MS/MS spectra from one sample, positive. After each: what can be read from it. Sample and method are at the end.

{"spectrum": 1, "pepmass": 603.3198, "precursorCharge": "1+", "mzs": [59.061, 86.097, 88.113, 91.930, 102.091, 104.108, 125.000, 136.076, 164.071, 171.084, 184.074, 194.118, 305.158, 357.181, 358.185, 478.237, 479.241, 603.320], "intensities": [32, 5, 4, 3, 2, 10, 2, 3, 9, 4, 15, 4, 9, 100, 14, 4, 4, 34], "ann": ["C2H7N2+", "C5H12N+", "", "", "", "C5H14NO+", "", "", "C9H10NO2+", "", "", "", "", "", "", "", "", "C34H43N4O6+ (precursor)"]}
Result: Ion formula probably C34H43N4O6+. (p = 0.74). RT 112 s.
Candidates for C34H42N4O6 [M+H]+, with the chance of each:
CC(C)COc1ccc(CC(NC(=O)C(CC(C)C)NC(=O)Cc2ccc(NC(=O)Nc3ccccc3)cc2)C(=O)O)cc1 (7%)
C=CC1=C(C)C(Cc2[nH]c(C=C3N=C(CC4NC(=O)C(C)C4=CC)C(C)=C3CCC(=O)O)c(CCC(=O)OC)c2C)NC1=O (5%)
C=CC1=C(C)C(=O)NC1CC1=NC(=Cc2[nH]c(CC3NC(=O)C(CC)=C3C)c(C)c2CCC(=O)O)C(CCCC(=O)O)=C1C (in silico) (3%)
not listed (85%)

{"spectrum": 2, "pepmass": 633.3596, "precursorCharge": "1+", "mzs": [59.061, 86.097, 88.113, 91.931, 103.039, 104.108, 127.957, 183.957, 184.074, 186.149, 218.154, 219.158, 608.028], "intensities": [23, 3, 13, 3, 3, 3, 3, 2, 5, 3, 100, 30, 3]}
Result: Small ions: 88.113 C5H14N+, 59.061 C2H7N2+. RT 127 s.

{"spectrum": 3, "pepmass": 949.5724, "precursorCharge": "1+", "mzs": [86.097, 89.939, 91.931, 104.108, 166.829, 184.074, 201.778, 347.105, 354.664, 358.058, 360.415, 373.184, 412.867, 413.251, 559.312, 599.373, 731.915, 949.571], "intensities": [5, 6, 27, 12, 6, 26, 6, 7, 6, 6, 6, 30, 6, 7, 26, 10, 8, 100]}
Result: Small ions: 104.108 C5H14NO+, 86.097 C5H12N+. Commonly read as 104.108 (choline), though other structures fit. RT 191 s.

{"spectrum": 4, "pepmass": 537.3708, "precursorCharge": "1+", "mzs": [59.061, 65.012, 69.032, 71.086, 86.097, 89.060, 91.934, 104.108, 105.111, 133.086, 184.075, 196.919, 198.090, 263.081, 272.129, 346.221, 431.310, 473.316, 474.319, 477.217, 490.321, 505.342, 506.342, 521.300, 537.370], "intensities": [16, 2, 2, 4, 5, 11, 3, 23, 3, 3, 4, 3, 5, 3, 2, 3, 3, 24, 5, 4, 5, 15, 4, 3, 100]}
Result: Small ions: 104.108 C5H14NO+, 89.060 C4H9O2+, 86.097 C5H12N+, 71.086 C5H11+, 59.061 C2H7N2+. Commonly read as 104.108 (choline), 89.060 (polyethylene glycol unit), though other structures fit. RT 237 s.

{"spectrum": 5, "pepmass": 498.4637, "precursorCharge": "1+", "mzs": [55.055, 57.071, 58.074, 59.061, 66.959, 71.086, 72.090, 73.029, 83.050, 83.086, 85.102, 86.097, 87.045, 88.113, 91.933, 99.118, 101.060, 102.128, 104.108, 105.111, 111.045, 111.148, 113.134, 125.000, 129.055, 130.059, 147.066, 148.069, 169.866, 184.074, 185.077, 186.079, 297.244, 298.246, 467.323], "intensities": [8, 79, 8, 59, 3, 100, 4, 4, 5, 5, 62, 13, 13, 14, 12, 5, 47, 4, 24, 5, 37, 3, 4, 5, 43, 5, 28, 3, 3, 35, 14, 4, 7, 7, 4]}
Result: Small ions: 104.108 C5H14NO+, 99.118 C7H15+, 88.113 C5H14N+, 87.045 C4H7O2+, 86.097 C5H12N+, 85.102 C6H13+, 71.086 C5H11+, 59.061 C2H7N2+, 57.071 C4H9+, 55.055 C4H7+. Commonly read as 104.108 (choline), though other structures fit. Candidate ion formulas, none certain: C29H60N3O3+, score 0.24. RT 342 s.

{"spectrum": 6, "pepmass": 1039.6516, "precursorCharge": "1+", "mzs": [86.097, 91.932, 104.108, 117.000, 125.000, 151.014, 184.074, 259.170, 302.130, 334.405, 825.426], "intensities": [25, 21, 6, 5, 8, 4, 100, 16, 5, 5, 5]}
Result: Small ions: 104.108 C5H14NO+, 86.097 C5H12N+. RT 360 s.

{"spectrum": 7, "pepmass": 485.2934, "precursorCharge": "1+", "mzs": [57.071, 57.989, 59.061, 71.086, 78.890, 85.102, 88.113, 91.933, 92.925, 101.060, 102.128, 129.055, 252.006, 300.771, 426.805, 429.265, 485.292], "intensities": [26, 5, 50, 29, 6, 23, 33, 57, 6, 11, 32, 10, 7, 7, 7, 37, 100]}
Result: Small ions: 102.128 C6H16N+, 88.113 C5H14N+, 85.102 C6H13+, 71.086 C5H11+, 59.061 C2H7N2+, 57.071 C4H9+. RT 373 s.

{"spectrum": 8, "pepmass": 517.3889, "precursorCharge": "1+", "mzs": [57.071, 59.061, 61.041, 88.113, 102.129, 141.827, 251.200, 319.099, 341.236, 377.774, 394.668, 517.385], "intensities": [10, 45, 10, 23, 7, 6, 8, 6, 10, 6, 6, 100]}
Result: Small ions: 102.129 C6H16N+, 88.113 C5H14N+, 59.061 C2H7N2+, 57.071 C4H9+. RT 420 s.

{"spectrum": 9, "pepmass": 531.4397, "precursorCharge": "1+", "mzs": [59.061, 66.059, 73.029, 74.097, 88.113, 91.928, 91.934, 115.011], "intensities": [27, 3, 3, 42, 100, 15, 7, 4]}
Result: Small ions: 88.113 C5H14N+, 74.097 C4H12N+, 59.061 C2H7N2+. Candidate ion formulas, none certain: C29H59N2O6+, score 0.17. RT 450 s.

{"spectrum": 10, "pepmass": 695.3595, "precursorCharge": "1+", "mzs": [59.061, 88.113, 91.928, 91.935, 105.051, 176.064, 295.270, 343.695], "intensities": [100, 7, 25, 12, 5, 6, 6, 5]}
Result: Small ions: 88.113 C5H14N+, 59.061 C2H7N2+. RT 624 s.

{"spectrum": 11, "pepmass": 622.5436, "precursorCharge": "1+", "mzs": [55.055, 57.034, 57.071, 58.066, 59.061, 67.055, 69.071, 71.086, 79.055, 81.071, 83.086, 88.113, 91.055, 91.930, 93.071, 95.086, 97.102, 107.086, 109.102, 111.082, 111.118, 121.102, 123.117, 161.179, 245.224, 296.334, 310.312, 325.275, 337.274, 352.394, 366.375, 428.734, 494.500, 587.502, 588.508, 604.645], "intensities": [10, 7, 9, 100, 31, 39, 35, 10, 14, 54, 33, 12, 11, 37, 14, 51, 13, 7, 13, 11, 8, 15, 11, 7, 8, 14, 35, 70, 65, 11, 8, 7, 7, 70, 10, 11], "ann": ["C4H7+", "C3H5O+", "C4H9+", "", "", "C5H7+", "C5H9+", "C5H11+", "C6H7+", "C6H9+", "C6H11+", "", "C7H7+", "", "C7H9+", "C7H11+", "C7H13+", "C8H11+", "C8H13+", "C7H11O+", "C8H15+", "C9H13+", "C9H15+", "", "", "C20H42N+", "C20H40NO+", "C20H37O3+", "C21H37O3+", "C24H50N+", "C24H48NO+", "", "C32H64NO2+ loss of C6H8O3", "", "", ""]}
Result: Ion formula probably C38H72NO5+. (p = 0.84). RT 802 s.

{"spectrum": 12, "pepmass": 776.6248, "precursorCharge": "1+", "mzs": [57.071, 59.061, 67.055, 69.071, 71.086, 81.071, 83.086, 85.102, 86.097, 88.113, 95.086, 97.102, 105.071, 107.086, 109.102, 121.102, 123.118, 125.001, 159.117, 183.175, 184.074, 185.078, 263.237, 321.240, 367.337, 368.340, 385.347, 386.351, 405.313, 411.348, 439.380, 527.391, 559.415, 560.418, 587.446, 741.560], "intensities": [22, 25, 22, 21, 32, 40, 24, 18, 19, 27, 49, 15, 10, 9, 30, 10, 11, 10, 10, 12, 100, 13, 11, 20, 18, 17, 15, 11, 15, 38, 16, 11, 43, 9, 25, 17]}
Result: Small ions: 159.117 C12H15+, 123.118 C9H15+, 121.102 C9H13+, 109.102 C8H13+, 107.086 C8H11+, 105.071 C8H9+, 97.102 C7H13+, 95.086 C7H11+, 88.113 C5H14N+, 86.097 C5H12N+, 85.102 C6H13+, 83.086 C6H11+, 81.071 C6H9+, 71.086 C5H11+, 69.071 C5H9+, 67.055 C5H7+, 59.061 C2H7N2+, 57.071 C4H9+. RT 854 s.

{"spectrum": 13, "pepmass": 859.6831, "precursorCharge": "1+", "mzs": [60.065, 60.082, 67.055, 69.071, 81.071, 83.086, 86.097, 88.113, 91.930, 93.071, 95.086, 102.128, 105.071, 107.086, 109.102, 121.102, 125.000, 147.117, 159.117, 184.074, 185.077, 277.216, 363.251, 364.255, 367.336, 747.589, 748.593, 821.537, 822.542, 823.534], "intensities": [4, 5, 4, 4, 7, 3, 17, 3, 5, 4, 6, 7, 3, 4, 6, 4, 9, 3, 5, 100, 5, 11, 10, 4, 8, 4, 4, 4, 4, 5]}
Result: Small ions: 109.102 C8H13+, 102.128 C6H16N+, 95.086 C7H11+, 86.097 C5H12N+, 81.071 C6H9+. RT 857 s.

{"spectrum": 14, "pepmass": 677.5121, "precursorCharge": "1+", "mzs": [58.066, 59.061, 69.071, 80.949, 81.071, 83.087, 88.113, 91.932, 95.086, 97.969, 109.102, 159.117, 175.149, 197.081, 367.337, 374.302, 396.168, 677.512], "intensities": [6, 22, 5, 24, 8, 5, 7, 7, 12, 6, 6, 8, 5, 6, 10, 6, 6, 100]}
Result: Ion formula probably C39H74KO6+. This ion alone may not settle the call. RT 873 s.

{"spectrum": 15, "pepmass": 689.5684, "precursorCharge": "1+", "mzs": [57.071, 60.045, 67.055, 69.071, 71.086, 81.071, 83.086, 85.102, 91.931, 95.086, 96.090, 97.102, 109.102, 111.118, 123.117, 183.175, 211.207, 411.347, 439.380, 461.361, 462.369, 467.411, 468.414, 489.392, 490.398, 647.563, 648.563, 689.571], "intensities": [8, 1, 3, 2, 9, 5, 4, 6, 3, 12, 1, 3, 7, 1, 2, 6, 1, 1, 5, 3, 1, 7, 2, 6, 1, 4, 3, 100], "ann": ["C4H9+", "", "C5H7+", "C5H9+", "C5H11+", "C6H9+", "C6H11+", "C6H13+", "", "C7H11+", "", "C7H13+", "C8H13+", "C8H15+", "C9H15+", "C12H23O+", "C14H27O+", "", "", "C27H50NaO4+", "", "", "", "C29H54NaO4+", "", "C39H76NaO5+ loss of C2H2O", "", "C41H78NaO6+ (precursor)"]}
Result: Ion formula probably C41H78NaO6+. RT 897 s.

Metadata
Organism or sample type: Homo sapiens
Acquired on: Q-Exactive
Preparation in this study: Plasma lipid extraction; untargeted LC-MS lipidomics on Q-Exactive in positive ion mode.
Clinical group: normal control
Method: positive mode LC-MS, Q-Exactive
Material: plasma
Project: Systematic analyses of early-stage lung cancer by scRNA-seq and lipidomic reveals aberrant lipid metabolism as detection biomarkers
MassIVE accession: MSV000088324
